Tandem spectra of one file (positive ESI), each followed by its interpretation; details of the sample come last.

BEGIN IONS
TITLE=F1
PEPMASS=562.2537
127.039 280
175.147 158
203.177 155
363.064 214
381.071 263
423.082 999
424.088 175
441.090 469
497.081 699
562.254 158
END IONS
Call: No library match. Formula: undetermined. Low-mass fragments fit 127.039 C6H7O3+. Retention 364 s.

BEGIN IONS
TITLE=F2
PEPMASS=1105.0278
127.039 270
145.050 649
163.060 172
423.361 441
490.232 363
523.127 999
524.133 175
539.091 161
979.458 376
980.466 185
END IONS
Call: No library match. Formula: undetermined. Low-mass fragments fit 163.060 C6H11O5+, 145.050 C6H9O4+, 127.039 C6H7O3+. Often a marker: 163.060 (hexose oxonium); isomers are possible. Retention 364 s.

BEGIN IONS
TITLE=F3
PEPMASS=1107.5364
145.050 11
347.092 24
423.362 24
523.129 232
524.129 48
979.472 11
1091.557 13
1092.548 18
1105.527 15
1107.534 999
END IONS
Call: Ion formula C54H84NaO22+; adduct and structure open. This scan alone may not settle the call. Retention 367 s.

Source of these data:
Source given for the study: food metagenome
Acquired on: maXis
Preparation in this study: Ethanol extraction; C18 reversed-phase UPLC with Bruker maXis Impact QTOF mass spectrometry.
Sample metadata: method: C18 RP-UPLC, Bruker maXis Impact QTOF; extract: ethanol; material: food
Study: ONR - Human Diet - QTOF
Accession: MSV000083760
